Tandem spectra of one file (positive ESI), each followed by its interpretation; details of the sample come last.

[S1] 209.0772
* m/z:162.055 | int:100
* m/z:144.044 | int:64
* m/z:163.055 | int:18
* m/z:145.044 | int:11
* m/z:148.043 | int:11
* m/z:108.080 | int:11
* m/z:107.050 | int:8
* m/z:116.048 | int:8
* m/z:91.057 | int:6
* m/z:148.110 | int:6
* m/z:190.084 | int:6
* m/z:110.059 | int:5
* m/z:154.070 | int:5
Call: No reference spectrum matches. Formula: undetermined. Fragments with one fitting formula: 116.048 C8H6N+. Eluted at 44 s.

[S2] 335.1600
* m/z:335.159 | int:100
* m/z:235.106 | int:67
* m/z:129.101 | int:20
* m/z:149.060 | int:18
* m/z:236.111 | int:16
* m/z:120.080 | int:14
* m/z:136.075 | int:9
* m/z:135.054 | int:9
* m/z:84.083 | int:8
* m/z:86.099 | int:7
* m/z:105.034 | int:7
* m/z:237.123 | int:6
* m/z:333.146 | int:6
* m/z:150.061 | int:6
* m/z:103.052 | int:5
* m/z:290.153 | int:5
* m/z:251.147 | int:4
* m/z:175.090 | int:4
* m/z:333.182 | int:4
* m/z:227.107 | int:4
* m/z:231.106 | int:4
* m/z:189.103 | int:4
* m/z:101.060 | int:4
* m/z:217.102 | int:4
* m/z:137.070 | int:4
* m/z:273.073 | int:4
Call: Best ion formula, uncertain: C17H23N2O5+. This ion alone may not settle the call. Estimated probability 0.53. Eluted at 168 s.
Peaks: 101.060 C5H9O2+; 105.034 C7H5O+; 120.080 C8H10N+; 129.101 C6H13N2O+; 135.054 C7H7N2O+; 136.075 C8H10NO+; 137.070 C7H9N2O+; 227.107 C15H15O2+; 235.106 C12H15N2O3+; 237.123 C12H17N2O3+ loss of C5H6O2; 335.159 precursor

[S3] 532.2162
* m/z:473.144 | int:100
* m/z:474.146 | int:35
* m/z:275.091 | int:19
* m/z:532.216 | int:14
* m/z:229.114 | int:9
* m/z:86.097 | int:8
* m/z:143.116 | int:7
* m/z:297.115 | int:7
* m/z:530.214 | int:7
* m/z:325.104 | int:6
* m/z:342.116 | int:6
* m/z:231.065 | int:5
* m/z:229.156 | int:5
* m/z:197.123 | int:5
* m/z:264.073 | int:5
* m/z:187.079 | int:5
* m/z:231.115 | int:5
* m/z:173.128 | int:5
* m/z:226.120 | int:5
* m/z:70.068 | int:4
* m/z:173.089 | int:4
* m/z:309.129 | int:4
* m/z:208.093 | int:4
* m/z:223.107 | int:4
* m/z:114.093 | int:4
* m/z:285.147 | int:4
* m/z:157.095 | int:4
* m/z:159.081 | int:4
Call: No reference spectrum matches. Formula: undetermined. Neutral losses: C3H9N to 473.144. Fragments with one fitting formula: 86.097 C5H12N+. Eluted at 179 s.

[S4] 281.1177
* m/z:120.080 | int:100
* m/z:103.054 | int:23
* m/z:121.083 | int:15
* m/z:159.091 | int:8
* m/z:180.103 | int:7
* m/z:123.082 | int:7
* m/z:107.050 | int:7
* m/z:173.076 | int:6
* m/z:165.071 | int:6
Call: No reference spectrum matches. Formula: undetermined. Fragments with one fitting formula: 159.091 C10H11N2+, 120.080 C8H10N+, 103.054 C8H7+. Eluted at 218 s.

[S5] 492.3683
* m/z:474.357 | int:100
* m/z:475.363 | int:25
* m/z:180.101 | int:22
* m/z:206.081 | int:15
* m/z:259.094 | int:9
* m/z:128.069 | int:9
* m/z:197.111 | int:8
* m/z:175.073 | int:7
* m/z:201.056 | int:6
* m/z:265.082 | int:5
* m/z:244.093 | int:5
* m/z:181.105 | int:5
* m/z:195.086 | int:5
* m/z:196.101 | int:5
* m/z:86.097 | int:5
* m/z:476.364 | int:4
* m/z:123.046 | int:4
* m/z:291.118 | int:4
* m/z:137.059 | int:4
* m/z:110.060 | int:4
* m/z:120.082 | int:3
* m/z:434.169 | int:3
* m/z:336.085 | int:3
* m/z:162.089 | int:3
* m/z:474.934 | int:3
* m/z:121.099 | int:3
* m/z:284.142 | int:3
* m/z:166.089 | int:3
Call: Best ion formula, uncertain: C29H50NO5+. Estimated probability 0.52. Eluted at 241 s.
Peaks: 86.097 C5H12N+; 128.069 C6H10NO2+; 180.101 C10H14NO2+; 206.081 C11H12NO3+; 259.094 C15H15O4+; 474.357 C29H48NO4+ loss of H2O

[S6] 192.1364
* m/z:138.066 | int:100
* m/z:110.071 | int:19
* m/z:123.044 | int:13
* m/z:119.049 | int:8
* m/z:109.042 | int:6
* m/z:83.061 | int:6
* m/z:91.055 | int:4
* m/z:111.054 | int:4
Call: Best ion formula, uncertain: C12H18NO+. Much of the strong signal is not assigned to this ion. Eluted at 286 s.

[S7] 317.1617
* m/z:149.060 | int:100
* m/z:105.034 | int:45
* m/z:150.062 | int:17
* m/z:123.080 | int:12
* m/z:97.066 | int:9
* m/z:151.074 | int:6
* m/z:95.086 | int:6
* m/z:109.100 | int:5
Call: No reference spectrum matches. Formula: undetermined. Fragments with one fitting formula: 109.100 C8H13+, 95.086 C7H11+. Eluted at 300 s.

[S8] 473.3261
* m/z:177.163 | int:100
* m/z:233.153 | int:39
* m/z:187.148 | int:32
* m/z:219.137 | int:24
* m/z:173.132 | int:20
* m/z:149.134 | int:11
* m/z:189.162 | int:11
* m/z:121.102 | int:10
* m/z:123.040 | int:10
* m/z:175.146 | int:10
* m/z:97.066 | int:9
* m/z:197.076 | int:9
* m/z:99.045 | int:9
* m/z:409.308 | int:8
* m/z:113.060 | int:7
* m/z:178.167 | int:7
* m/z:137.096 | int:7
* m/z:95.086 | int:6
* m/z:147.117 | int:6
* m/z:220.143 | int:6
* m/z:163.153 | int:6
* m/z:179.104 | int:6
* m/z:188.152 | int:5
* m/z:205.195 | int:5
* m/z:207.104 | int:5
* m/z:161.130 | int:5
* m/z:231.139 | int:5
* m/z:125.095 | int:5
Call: Best ion formula, uncertain: C29H45O5+. Estimated probability 0.59. Eluted at 355 s.
Peaks: 95.086 C7H11+; 113.060 C6H9O2+; 125.095 C8H13O+; 137.096 C9H13O+; 147.117 C11H15+; 173.132 C13H17+; 177.163 C13H21+; 187.148 C14H19+; 189.162 C14H21+; 205.195 C15H25+; 219.137 C14H19O2+; 233.153 C15H21O2+; 409.308 C28H41O2+ loss of CH2O2 + H2O

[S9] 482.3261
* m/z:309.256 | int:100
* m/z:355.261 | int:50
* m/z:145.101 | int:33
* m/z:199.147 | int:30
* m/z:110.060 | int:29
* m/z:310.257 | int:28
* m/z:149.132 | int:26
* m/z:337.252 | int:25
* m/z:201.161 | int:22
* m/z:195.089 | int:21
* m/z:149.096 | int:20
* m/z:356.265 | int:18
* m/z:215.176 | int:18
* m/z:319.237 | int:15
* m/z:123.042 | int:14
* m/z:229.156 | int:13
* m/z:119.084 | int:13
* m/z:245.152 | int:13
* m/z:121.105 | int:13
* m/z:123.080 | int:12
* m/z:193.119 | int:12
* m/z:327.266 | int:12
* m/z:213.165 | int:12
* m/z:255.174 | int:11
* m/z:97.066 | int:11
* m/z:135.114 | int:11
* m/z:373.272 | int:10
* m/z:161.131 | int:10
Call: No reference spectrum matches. Formula: undetermined. Fragments with one fitting formula: 149.132 C11H17+, 149.096 C10H13O+, 145.101 C11H13+, 110.060 C6H8NO+. Eluted at 383 s.

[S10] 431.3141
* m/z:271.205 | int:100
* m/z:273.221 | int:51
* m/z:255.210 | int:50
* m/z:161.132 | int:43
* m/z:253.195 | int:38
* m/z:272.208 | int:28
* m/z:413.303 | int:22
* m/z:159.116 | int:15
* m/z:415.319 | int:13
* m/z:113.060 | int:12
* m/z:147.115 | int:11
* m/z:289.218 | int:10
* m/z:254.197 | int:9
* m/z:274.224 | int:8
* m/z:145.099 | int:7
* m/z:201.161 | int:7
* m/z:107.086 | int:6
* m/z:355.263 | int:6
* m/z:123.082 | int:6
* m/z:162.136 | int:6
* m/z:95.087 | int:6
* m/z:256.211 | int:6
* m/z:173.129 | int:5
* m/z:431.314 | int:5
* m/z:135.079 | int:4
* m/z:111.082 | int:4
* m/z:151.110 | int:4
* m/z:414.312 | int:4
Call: C27H43O4+; most likely C27H42O4 as [M+H]+. No structure assigned. Estimated probability 0.90. Eluted at 432 s.
Peaks: 113.060 C6H9O2+; 159.116 C12H15+; 161.132 C12H17+; 253.195 C19H25+; 255.210 C19H27+; 271.205 C19H27O+; 273.221 C19H29O+; 355.263 C24H35O2+ loss of C3H8O2; 413.303 C27H41O3+ loss of H2O; 431.314 precursor

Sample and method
Organism: Homo sapiens
Mass spectrometer: maXis
Preparation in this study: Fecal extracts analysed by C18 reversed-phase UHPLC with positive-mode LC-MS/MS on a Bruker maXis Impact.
Sample metadata: time: post supplementation; material: feces; treatment: ketone supplementation with ketogenic diet; method: C18 RP-UHPLC, positive mode, Bruker maXis Impact
Project: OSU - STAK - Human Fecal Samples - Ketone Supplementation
Tags: fecal, ketone, human
